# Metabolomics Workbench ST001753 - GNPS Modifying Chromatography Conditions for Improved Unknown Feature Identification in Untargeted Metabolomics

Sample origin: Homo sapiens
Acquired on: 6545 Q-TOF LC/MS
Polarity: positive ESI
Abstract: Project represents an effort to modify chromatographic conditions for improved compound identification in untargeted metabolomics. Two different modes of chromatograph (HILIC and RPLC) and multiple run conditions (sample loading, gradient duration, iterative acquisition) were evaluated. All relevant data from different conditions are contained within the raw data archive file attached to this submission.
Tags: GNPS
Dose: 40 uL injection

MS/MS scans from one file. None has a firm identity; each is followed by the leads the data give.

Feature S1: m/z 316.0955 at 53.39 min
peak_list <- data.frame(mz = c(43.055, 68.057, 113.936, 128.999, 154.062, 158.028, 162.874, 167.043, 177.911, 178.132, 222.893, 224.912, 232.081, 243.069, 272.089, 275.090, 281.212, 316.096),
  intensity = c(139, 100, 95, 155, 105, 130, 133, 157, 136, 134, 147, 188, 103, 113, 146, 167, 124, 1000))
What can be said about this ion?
Ion formula C18H15NNaO3+; adduct and structure open. This ion alone may not settle the call. Some main peaks are unassigned, so the spectrum may be mixed.

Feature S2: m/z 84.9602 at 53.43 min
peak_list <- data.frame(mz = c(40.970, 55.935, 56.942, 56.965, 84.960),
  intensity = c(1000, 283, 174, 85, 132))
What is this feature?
Likely inorganic or metal-containing ion. (p = 0.80)

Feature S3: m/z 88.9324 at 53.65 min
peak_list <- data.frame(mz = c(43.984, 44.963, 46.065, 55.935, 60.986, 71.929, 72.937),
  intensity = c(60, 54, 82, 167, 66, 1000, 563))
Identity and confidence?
Likely inorganic or metal-containing ion. (p = 0.80)

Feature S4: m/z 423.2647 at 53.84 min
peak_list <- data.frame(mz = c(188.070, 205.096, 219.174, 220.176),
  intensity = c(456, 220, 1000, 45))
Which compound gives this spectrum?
[M+H]+ of C26H34N2O3, probably CC(C)(C)c1cc(CNC(Cc2c[nH]c3ccccc23)C(=O)O)cc(C(C)(C)C)c1O. Class: Carboxylic acids and derivatives. (p = 0.74).
Chance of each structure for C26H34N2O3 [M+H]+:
CC(C)(C)c1cc(CNC(Cc2c[nH]c3ccccc23)C(=O)O)cc(C(C)(C)C)c1O: 0.74
none of these: 0.26
Fragment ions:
188.070 = C11H10NO2+ (*C(Cc1c[nH]c2ccccc12)C(=O)O)
205.096 = C11H13N2O2+ (*NC(Cc1c[nH]c2ccccc12)C(=O)O)
219.174 = C15H23O+ (*Cc1cc(C(C)(C)C)c(O)c(C(C)(C)C)c1)

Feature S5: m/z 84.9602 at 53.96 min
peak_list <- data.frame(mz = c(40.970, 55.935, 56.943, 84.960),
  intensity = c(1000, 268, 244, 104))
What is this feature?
Likely inorganic or metal-containing ion. (p = 0.80)

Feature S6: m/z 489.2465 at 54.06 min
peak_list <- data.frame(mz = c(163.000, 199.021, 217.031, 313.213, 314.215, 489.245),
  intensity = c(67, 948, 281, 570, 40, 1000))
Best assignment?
[M+Na]+ of C25H38O8; probably Androsterone glucuronide, CC12CCC3C(CCC4CC(OC5OC(C(=O)O)C(O)C(O)C5O)CCC43C)C1CCC2=O or a near isomer. Class: Steroids and steroid derivatives. (p = 0.88).
Chance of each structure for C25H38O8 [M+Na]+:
Androsterone glucuronide, CC12CCC3C(CCC4CC(OC5OC(C(=O)O)C(O)C(O)C5O)CCC43C)C1CCC2=O: 0.88
5alpha-dihydrotestosterone 17-O-(beta-glucuronate), CC12CCC(=O)CC1CCC1C2CCC2(C)C(OC3OC(C(=O)O)C(O)C(O)C3O)CCC12: 0.05
none of these: 0.07
Fragment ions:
163.000 = C6H4NaO4+
199.021 = C6H8NaO6+
217.031 = C6H10NaO7+
313.213 = C19H30NaO2+
489.245 = C25H38NaO8+ (precursor)

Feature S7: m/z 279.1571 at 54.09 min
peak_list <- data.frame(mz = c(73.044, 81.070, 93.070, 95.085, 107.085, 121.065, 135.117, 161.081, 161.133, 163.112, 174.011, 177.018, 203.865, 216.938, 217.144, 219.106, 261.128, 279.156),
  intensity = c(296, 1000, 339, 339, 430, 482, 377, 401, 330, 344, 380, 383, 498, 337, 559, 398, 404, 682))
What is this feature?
Best ion formula, uncertain: C14H24NaO4+. The call may need more than this one scan.

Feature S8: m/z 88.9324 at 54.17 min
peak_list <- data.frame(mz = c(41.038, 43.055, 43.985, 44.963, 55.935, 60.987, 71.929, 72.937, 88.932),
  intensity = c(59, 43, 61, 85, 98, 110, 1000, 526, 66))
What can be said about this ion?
Likely inorganic or metal-containing ion. (p = 0.80)
